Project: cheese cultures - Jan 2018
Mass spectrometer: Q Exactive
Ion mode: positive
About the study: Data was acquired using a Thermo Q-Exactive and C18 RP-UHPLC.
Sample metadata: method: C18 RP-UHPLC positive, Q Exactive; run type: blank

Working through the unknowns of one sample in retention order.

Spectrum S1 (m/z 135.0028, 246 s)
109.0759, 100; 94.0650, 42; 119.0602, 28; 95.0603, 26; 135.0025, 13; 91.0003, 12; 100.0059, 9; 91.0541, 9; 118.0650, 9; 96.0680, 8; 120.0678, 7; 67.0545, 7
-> No confident formula. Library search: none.

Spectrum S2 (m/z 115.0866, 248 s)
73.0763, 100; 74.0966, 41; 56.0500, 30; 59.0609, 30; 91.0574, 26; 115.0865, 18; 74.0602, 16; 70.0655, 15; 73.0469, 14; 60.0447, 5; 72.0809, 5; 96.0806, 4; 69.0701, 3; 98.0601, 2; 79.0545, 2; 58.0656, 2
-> Losses from the precursor: C2H2O to 73.0763, CH3NO to 70.0655. Likely formula C5H10N2O ([M+H]+, ion C5H11N2O+). (p = 0.86).
Chance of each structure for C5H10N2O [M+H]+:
6% N-(1-aminopropylidene)acetamide, CCC(N)=NC(C)=O
5% N-ethanimidoyl-N-methylacetamide, CC(=N)N(C)C(C)=O
89% something else

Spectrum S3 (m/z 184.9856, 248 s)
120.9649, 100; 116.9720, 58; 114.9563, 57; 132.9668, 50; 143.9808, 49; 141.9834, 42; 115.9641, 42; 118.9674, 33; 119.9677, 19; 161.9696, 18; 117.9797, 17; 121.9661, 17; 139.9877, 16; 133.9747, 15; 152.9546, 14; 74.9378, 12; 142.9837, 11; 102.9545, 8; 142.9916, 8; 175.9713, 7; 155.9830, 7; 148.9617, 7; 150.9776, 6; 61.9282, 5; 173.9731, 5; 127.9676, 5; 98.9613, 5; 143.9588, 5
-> Likely inorganic or metal-containing ion. (p = 0.80)

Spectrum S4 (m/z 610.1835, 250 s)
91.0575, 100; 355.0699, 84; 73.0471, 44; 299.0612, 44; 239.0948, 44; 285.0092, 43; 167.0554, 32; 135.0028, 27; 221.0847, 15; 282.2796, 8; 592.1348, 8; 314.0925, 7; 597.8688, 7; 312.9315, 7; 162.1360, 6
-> Likely siloxane background ion. (p = 0.95)

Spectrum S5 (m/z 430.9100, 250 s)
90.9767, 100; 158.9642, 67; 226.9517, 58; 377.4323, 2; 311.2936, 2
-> Likely inorganic or metal-containing ion. (p = 0.80)

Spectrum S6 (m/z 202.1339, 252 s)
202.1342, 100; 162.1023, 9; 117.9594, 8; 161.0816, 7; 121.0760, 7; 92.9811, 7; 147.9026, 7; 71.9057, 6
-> Likely formula C12H15N3 ([M+H]+, ion C12H16N3+).

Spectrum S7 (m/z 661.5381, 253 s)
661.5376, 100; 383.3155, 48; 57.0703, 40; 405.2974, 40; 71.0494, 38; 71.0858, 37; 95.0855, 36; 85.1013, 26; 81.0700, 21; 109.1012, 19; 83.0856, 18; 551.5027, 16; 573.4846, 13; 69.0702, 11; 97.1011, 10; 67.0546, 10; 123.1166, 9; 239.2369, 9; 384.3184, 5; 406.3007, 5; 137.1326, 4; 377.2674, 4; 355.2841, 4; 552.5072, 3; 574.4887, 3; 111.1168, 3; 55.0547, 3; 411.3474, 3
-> Likely formula C39H74O6 ([M+Na]+, ion C39H74NaO6+). Class: Glycerolipids. (p = 0.98)

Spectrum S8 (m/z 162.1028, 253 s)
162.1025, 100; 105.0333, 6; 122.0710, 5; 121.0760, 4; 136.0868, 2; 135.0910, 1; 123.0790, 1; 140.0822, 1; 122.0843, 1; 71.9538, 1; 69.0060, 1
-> Losses from the precursor: HCN to 135.0910. Composition C9H12N3+; not identified further. (p = 1.00)

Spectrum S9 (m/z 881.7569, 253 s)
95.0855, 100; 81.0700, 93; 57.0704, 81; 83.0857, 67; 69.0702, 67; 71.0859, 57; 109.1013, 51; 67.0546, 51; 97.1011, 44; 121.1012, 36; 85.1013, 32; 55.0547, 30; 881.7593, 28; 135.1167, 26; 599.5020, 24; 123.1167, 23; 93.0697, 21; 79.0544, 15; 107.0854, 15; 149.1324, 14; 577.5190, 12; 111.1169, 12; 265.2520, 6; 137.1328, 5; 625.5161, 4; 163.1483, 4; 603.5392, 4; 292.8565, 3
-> Likely formula C55H102O6 ([M+Na]+, ion C55H102NaO6+). (p = 0.89)

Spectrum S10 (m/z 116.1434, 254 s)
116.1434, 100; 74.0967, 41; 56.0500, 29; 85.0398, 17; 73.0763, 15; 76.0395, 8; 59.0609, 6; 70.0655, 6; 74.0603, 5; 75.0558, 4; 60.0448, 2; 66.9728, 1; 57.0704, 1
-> Losses from the precursor: C3H6 to 74.0967. Likely formula C7H17N ([M+H]+, ion C7H18N+).

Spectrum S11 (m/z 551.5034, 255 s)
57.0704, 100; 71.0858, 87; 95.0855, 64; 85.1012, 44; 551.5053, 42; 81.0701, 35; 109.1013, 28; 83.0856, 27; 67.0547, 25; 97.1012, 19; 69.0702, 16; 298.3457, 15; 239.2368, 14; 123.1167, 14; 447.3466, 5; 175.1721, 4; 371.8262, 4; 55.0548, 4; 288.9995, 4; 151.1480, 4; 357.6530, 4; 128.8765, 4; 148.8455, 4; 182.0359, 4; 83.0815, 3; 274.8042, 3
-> Best ion formula, uncertain: C35H67O4+.

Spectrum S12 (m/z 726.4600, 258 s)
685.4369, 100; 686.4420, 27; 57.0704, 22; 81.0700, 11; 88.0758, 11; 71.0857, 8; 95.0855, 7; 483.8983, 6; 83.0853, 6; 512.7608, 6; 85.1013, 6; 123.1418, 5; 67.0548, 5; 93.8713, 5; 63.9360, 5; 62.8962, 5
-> By mass alone: 95.0855 C7H11+, 88.0758 C4H10NO+, 85.1013 C6H13+, 83.0853 C6H11+, 81.0700 C6H9+, 71.0857 C5H11+, 67.0548 C5H7+, 57.0704 C4H9+. Ranked ion formulas (unconfirmed): C35H68NO14+ (74% of fragment height). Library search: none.

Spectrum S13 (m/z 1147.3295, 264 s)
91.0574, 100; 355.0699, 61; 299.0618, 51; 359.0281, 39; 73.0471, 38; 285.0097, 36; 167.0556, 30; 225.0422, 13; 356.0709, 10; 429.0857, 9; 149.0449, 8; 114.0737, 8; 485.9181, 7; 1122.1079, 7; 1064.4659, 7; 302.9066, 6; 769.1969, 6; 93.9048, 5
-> Likely siloxane background ion. (p = 0.95)

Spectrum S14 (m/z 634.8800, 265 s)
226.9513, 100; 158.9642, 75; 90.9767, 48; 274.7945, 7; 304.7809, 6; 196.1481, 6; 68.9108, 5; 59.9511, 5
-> Likely inorganic or metal-containing ion. (p = 0.80)

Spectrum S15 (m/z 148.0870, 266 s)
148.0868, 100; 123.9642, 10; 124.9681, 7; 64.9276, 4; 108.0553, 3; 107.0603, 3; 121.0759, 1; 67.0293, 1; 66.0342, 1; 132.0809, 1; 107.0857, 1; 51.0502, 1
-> Losses from the precursor: HCN to 121.0759. Likely formula C8H9N3 ([M+H]+, ion C8H10N3+).

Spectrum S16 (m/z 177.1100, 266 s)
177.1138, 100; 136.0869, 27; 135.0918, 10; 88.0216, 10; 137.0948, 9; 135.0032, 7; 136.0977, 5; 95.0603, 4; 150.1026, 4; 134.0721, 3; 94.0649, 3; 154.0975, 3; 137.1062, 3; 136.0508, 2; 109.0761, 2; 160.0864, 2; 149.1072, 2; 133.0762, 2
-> By mass alone: 109.0761 C6H9N2+, 95.0603 C5H7N2+, 94.0649 C6H8N+. No confident formula. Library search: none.

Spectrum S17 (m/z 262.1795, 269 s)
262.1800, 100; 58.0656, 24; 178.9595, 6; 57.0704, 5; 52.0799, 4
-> Best ion formula, uncertain: C16H24NO2+. (p = 0.88).
Chance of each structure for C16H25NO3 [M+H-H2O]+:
30% Axomadol, COc1cccc(C2(O)CC(O)CCC2CN(C)C)c1
70% something else

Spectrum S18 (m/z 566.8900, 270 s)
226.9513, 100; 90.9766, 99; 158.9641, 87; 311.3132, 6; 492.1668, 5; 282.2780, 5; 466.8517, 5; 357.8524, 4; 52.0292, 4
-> Likely inorganic or metal-containing ion. (p = 0.80)

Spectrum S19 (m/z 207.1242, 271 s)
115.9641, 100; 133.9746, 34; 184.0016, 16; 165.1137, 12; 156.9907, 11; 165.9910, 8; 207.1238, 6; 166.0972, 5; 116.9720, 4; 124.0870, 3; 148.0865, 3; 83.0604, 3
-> Losses from the precursor: C2H2O to 165.1137. Best ion formula, uncertain: C10H15N4O+. This ion alone may not settle the call. Much of the strong signal is not assigned to this ion.
